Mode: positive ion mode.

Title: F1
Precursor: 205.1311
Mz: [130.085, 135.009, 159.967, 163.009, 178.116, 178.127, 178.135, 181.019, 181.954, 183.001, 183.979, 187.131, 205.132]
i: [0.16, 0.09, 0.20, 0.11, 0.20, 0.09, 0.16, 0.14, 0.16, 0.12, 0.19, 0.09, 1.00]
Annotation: The ion is C10H18N2NaO+. Another ion of the same compound would help confirm this. Elutes at 199 s.

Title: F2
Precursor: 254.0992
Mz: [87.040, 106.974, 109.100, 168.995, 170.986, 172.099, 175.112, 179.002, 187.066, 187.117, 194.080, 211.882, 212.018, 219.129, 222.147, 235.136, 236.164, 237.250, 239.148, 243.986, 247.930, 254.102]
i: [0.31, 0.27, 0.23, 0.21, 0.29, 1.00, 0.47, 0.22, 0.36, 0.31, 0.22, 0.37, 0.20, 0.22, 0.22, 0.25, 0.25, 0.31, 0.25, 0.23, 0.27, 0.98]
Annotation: Tentative composition C10H17NNaO5+. Another ion of the same compound would help confirm this. Much of the strong signal is not assigned to this ion. Elutes at 217 s.

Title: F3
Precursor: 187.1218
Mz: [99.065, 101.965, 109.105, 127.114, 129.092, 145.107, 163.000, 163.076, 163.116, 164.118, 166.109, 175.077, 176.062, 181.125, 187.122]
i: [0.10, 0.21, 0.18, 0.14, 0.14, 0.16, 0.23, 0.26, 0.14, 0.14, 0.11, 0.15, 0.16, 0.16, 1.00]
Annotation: Tentative composition C10H16N2Na+. Another ion of the same compound would help confirm this. Much of the strong signal is not assigned to this ion. Elutes at 263 s.

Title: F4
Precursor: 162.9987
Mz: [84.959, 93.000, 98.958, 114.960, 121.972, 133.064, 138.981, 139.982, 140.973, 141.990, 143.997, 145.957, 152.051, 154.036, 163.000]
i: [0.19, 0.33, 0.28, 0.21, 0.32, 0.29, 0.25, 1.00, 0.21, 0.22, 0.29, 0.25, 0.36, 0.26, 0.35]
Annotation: Reads as inorganic or metal-containing ion. A better scan would help confirm this. (p = 0.76). Elutes at 148 s.

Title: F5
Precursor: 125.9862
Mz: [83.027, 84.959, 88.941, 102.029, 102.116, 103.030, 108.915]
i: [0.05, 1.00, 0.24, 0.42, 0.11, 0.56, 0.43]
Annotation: Reads as inorganic or metal-containing ion. A better scan would help confirm this. (p = 0.54). Elutes at 111 s.

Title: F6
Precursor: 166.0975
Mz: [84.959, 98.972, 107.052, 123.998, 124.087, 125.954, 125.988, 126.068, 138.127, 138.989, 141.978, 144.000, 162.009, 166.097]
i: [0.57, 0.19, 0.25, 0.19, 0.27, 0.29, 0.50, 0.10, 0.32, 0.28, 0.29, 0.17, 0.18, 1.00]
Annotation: Tentative composition C8H12N3O+. A better scan would help confirm this. Much of the strong signal is not assigned to this ion. Elutes at 272 s.

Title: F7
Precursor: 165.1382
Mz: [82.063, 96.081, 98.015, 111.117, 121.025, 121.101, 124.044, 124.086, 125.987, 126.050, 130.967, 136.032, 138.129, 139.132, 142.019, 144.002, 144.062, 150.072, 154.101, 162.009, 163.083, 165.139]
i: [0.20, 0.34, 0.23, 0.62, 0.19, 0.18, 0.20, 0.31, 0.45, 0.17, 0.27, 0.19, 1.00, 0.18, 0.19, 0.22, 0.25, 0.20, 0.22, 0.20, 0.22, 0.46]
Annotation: The ion is C10H17N2+. A better scan would help confirm this. Much of the strong signal is not assigned to this ion. Elutes at 266 s.

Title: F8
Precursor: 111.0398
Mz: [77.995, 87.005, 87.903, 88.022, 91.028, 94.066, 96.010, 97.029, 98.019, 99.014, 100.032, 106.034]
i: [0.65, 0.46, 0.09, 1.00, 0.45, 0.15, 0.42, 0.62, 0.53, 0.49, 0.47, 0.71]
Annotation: Unknown. Elutes at 119 s.

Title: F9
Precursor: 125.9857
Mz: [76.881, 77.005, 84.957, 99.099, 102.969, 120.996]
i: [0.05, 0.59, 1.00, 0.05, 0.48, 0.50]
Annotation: Reads as inorganic or metal-containing ion. A better scan would help confirm this. (p = 0.67). Elutes at 214 s.

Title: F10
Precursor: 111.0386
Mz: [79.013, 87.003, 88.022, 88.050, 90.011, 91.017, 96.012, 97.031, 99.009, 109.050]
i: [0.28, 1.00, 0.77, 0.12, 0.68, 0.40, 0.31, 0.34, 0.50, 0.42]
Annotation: Mass differences fit CH4O to 79.013. Elutes at 103 s.

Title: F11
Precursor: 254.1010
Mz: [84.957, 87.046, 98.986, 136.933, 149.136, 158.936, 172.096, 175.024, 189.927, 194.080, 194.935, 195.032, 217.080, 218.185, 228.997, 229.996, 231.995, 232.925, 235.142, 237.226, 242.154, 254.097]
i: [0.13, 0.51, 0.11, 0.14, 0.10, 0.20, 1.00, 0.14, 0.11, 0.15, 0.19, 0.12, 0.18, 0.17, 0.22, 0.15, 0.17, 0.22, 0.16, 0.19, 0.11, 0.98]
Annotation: Mass differences fit C2H4O2 to 194.080. Small ions: 87.046 C4H7O2+. Elutes at 230 s.

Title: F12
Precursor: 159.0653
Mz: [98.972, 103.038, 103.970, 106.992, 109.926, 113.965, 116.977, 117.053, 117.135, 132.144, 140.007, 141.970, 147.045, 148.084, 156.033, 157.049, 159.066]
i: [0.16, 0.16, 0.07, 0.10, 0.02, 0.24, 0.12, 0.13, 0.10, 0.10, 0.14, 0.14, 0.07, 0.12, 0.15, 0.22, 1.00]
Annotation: Tentative composition C7H11O4+. A better scan would help confirm this. Elutes at 177 s.

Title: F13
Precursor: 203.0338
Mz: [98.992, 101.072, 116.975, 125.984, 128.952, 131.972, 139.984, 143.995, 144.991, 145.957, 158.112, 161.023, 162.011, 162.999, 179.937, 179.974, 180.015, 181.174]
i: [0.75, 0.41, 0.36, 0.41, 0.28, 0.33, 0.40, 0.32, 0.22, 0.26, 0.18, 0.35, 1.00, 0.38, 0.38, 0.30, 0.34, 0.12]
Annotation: Mass differences fit C2H2O to 161.023. Elutes at 99 s.

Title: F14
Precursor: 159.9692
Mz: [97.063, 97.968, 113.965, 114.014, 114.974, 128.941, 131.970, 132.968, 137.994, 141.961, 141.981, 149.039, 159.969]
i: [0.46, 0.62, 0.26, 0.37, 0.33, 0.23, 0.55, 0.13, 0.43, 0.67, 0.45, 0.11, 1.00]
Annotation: Tentative composition C4H2NO4S+. The call may need more than this one scan. Elutes at 49 s.

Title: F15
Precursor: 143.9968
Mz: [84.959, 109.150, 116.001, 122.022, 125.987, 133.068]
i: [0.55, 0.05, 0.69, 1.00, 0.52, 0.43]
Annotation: Mass differences fit H2O to 125.987, CO to 116.001. Elutes at 198 s.

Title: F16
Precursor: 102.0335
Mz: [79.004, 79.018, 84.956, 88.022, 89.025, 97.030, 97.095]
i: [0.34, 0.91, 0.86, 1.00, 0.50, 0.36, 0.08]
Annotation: Not annotated. Elutes at 64 s.

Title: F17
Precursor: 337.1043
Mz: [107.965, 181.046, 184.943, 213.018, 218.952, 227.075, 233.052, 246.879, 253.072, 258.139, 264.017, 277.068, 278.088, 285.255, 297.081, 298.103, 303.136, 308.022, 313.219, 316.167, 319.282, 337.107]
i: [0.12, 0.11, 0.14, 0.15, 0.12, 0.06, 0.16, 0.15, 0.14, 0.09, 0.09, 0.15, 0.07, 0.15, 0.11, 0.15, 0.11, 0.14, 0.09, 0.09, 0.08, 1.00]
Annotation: Tentative composition C18H18NaO5+. Another ion of the same compound would help confirm this. Much of the strong signal is not assigned to this ion. Elutes at 207 s.

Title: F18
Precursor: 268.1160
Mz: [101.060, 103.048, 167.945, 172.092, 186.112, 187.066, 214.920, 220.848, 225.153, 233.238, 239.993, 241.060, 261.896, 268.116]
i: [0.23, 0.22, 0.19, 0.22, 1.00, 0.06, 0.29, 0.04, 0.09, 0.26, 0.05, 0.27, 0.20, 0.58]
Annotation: Tentative composition C11H19NNaO5+. Another ion of the same compound would help confirm this. Elutes at 167 s.

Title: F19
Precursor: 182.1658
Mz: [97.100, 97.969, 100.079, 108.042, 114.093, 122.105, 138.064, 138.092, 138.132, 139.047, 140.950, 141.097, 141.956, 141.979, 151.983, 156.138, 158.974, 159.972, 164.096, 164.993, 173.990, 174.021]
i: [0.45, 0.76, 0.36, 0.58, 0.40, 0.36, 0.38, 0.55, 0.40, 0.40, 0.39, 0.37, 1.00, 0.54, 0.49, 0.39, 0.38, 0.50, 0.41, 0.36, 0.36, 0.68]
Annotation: Tentative composition C10H20N3+. A better scan would help confirm this. Much of the strong signal is not assigned to this ion. Elutes at 266 s.

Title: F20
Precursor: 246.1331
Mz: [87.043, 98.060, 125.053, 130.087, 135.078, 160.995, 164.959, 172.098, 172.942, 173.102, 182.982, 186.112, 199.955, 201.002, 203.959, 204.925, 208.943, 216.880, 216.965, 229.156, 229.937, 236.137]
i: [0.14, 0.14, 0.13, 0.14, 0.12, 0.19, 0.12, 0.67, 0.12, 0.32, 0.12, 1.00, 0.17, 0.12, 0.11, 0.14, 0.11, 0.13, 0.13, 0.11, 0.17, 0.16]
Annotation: Tentative composition C11H20NO5+. A better scan would help confirm this. Much of the strong signal is not assigned to this ion. Elutes at 172 s.

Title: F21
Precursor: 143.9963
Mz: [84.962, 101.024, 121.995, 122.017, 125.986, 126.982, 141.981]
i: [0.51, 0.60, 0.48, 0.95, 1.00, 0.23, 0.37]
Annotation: Reads as inorganic or metal-containing ion. A better scan would help confirm this. (p = 0.68). Elutes at 146 s.

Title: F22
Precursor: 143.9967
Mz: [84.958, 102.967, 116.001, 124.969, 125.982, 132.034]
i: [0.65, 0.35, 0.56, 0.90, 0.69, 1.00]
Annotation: Reads as inorganic or metal-containing ion. A better scan would help confirm this. (p = 0.62). Elutes at 151 s.

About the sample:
Listed for the study as a whole: Homo sapiens, environmental samples
Acquired on: maXis
Preparation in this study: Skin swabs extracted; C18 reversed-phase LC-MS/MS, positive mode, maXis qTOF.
Material: hand wipe
Method: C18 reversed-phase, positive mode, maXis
Data set: Skin of the Hadza - C18-LC-MS/MS Positive Polarity
Accession: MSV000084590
